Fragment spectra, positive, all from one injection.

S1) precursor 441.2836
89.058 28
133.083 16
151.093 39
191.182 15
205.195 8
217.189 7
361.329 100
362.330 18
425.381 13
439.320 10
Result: Mass differences fit SO3 to 361.329. Low-mass fragments fit 89.058 C4H9O2+. Possible markers: 89.058 (polyethylene glycol unit). RT = 7.5 min

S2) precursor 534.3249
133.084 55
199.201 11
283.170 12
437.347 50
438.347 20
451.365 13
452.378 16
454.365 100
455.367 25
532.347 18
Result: No confident match or formula. RT = 5.8 min

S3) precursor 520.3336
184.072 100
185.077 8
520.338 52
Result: A weak lead: LPC 18:2, C26H50NO7P, [M+H]+. A better scan would help confirm this. RT = 5.6 min.
Assigned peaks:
m/z 520.338 C26H51NO7P+ precursor
m/z 184.072 C5H15NO4P+

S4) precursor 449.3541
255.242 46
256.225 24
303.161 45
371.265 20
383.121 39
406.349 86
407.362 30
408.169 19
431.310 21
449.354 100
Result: Mass differences fit HNCO to 406.349. RT = 5.8 min

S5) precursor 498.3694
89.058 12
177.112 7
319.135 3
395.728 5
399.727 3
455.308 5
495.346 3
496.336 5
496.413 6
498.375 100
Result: Low-mass fragments fit 89.058 C4H9O2+. Possible markers: 89.058 (polyethylene glycol unit). RT = 6.8 min

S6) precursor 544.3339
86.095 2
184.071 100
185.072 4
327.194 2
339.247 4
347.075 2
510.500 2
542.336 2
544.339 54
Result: Likely formula C28H50NO7P ([M+H]+, ion C28H51NO7P+). A better scan would help confirm this. RT = 5.6 min.
Assigned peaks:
m/z 184.071 C5H15NO4P+

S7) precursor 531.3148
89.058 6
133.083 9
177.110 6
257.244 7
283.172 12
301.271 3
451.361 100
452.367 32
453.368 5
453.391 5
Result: [M+H]+ of C24H50O10S; a weak lead is CCCCCCCCCCCCOCCOCCOCCOCCOCCOCCOS(=O)(=O)O or something close to it. Class: Organic sulfuric acids and derivatives. RT = 6.1 min.
Possible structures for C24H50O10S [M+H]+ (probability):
CCCCCCCCCCCCOCCOCCOCCOCCOCCOCCOS(=O)(=O)O 0.66
not listed 0.34
Assigned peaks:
m/z 451.361 C24H51O7+ loss of SO3
m/z 177.110 C8H17O4+
m/z 89.058 C4H9O2+

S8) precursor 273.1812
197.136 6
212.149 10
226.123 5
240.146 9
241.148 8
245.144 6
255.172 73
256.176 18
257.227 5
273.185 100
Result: Candidate ion formulas, none certain: C13H25N2O4+ (54% of fragment height). The first would be C13H24N2O4 as [M+H]+. Mass differences fit H2O to 255.172. RT = 6.3 min

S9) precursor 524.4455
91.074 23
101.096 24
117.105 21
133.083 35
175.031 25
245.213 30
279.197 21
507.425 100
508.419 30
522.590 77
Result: Ion formula probably C28H62NO7+. This ion alone may not settle the call. RT = 8.0 min

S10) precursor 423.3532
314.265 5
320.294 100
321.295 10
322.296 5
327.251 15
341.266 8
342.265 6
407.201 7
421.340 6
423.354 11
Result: [M+H]+ of C25H46N2O3; a weak lead is CCCCCC=CCC=CCCCCCCCC(=O)NCCC[N+](C)(C)CC(=O)[O-] or something close to it. A better scan would help confirm this. RT = 5.6 min.
Possible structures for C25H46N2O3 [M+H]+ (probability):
CCCCCC=CCC=CCCCCCCCC(=O)NCCC[N+](C)(C)CC(=O)[O-] 0.59
not listed 0.41
Assigned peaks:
m/z 423.354 C25H47N2O3+ precursor
m/z 320.294 C21H38NO+ loss of C4H9NO2

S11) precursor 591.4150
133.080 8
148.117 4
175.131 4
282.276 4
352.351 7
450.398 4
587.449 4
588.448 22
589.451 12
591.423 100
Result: Mass differences fit C2H8NO4P to 450.398. RT = 8.1 min

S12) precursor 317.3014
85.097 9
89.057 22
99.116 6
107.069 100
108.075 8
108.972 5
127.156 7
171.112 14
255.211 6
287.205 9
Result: Low-mass fragments fit 107.069 C4H11O3+, 99.116 C7H15+. RT = 7.8 min

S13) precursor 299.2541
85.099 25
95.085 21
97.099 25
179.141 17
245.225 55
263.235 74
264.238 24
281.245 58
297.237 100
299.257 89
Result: Ion formula C18H35O3+; adduct and structure open. A better scan would help confirm this. RT = 6.7 min

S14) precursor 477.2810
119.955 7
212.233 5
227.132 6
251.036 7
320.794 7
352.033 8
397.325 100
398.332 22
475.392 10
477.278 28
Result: Mass differences fit SO3 to 397.325. RT = 8.2 min

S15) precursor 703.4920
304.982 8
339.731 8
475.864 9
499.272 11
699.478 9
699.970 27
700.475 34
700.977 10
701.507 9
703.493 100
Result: Ion formula C36H72NaO11+; adduct and structure open. This ion alone may not settle the call. RT = 8.2 min

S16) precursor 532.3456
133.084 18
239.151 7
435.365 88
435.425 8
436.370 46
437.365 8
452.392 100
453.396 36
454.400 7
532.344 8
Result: Ion formula probably C24H54NO9S+. RT = 7.1 min

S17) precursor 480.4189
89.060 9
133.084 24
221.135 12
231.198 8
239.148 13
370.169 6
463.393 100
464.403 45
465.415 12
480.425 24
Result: Mass differences fit NH3 to 463.393. Low-mass fragments fit 89.060 C4H9O2+. RT = 8.0 min

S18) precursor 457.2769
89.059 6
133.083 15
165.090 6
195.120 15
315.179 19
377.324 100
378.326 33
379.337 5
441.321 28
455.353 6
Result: Ion formula probably C21H45O8S+. This ion alone may not settle the call. RT = 6.6 min.
Assigned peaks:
m/z 377.324 C21H45O5+ loss of SO3
m/z 165.090 C10H13O2+
m/z 89.059 C4H9O2+

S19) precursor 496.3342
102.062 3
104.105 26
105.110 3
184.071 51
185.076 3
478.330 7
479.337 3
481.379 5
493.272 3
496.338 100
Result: Ion formula probably C24H51NO7P+. Class: Glycerophospholipids. A better scan would help confirm this. RT = 5.9 min.
Assigned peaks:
m/z 496.338 C24H51NO7P+ precursor
m/z 478.330 C24H49NO6P+ loss of H2O
m/z 184.071 C5H15NO4P+
m/z 104.105 C5H14NO+

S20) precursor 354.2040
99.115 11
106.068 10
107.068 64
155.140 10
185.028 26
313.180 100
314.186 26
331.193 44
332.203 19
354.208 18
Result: Low-mass fragments fit 107.068 C4H11O3+, 99.115 C7H15+. RT = 5.8 min

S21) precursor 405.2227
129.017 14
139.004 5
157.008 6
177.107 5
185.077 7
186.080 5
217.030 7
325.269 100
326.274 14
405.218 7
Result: [M+Na]+ of C18H38O6S; a weak lead is 2-(2-tetradecoxyethoxy)ethyl hydrogen sulfate, CCCCCCCCCCCCCCOCCOCCOS(=O)(=O)O or something close to it. Class: Organic sulfuric acids and derivatives. This ion alone may not settle the call. RT = 6.8 min.
Assigned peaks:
m/z 325.269 C18H38NaO3+ loss of SO3
m/z 185.077 C7H14NaO4+

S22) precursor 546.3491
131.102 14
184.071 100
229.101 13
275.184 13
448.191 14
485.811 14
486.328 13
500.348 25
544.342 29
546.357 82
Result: Candidate ion formulas, none certain: C26H54NNaO7P+ (65% of fragment height). Mass differences fit C2H4O2 to 486.328. RT = 5.8 min

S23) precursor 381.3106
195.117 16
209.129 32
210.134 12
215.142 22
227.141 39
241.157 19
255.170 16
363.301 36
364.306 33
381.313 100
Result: Candidate ion formulas, none certain: C22H41N2O3+ (73% of fragment height). The first would be C22H40N2O3 as [M+H]+. If C22H41N2O3+: assigned ions: 363.301 C22H39N2O2+, 255.170 C13H23N2O3+, 241.157 C12H21N2O3+, 227.141 C11H19N2O3+, 209.129 C11H17N2O2+, 195.117 C15H15+. Mass differences fit H2O to 363.301. RT = 7.5 min

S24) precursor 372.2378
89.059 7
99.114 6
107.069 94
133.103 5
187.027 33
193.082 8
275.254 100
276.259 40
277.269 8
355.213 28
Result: [M+NH4]+ of C16H34O6S; a weak lead is 2-(2-dodecoxyethoxy)ethyl hydrogen sulfate, CCCCCCCCCCCCOCCOCCOS(=O)(=O)O or something close to it. RT = 5.8 min.
Possible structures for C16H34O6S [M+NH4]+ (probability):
2-(2-dodecoxyethoxy)ethyl hydrogen sulfate, CCCCCCCCCCCCOCCOCCOS(=O)(=O)O 0.64
not listed 0.36
Assigned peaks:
m/z 355.213 C16H35O6S+ loss of NH3
m/z 275.254 C16H35O3+ loss of H3NO3S
m/z 187.027 C4H11O6S+ loss of C12H27N
m/z 107.069 C4H11O3+
m/z 89.059 C4H9O2+

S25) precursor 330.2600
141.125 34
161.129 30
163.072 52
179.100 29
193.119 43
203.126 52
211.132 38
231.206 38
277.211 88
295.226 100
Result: Ion formula probably C18H36NO4+. A better scan would help confirm this. Much of the strong signal is not assigned to this ion. RT = 5.6 min

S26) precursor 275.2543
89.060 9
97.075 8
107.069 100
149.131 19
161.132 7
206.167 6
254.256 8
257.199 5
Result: Low-mass fragments fit 107.069 C4H11O3+. RT = 5.9 min

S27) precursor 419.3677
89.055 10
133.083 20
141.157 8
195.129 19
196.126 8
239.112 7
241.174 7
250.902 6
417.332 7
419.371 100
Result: Ion formula probably C24H51O5+. A better scan would help confirm this. RT = 8.0 min

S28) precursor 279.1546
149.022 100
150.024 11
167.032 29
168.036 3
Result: Candidate ion formulas, none certain: C12H27N2OS2+ (72% of fragment height). RT = 5.7 min

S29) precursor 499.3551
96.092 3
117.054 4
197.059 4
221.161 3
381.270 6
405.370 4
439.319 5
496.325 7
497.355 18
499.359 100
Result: Low-mass fragments fit 117.054 C5H9O3+. RT = 7.7 min

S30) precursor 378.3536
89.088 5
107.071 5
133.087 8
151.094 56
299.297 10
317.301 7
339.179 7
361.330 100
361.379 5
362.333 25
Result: Ion formula probably C21H48NO4+. This ion alone may not settle the call. RT = 7.7 min.
Assigned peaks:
m/z 361.330 C21H45O4+ loss of NH3
m/z 317.301 C19H41O3+ loss of C2H7NO
m/z 299.297 C19H39O2+ loss of C2H9NO2
m/z 151.094 C6H15O4+
m/z 107.071 C4H11O3+

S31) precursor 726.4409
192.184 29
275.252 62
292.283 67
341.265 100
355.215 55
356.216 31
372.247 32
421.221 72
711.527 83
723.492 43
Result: Ion formula probably C32H72NO12S2+. This ion alone may not settle the call. RT = 5.9 min

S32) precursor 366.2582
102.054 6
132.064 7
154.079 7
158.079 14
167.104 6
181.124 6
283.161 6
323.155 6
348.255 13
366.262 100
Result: Low-mass fragments fit 132.064 C5H10NO3+, 102.054 C4H8NO2+. RT = 5.6 min

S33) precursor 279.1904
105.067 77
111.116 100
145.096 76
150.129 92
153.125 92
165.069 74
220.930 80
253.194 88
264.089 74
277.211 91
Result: Low-mass fragments fit 150.129 C10H16N+, 111.116 C8H15+. RT = 5.5 min

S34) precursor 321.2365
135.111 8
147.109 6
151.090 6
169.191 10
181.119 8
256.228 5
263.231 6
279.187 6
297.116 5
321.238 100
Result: Ion formula probably C18H34NaO3+. This ion alone may not settle the call. RT = 6.8 min

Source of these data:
Organism: Homo sapiens
Acquired on: maXis
Preparation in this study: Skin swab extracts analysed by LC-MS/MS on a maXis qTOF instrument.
This injection: material: skin swab extract
Title: skin swabs
Keywords: skin swabs, lesions
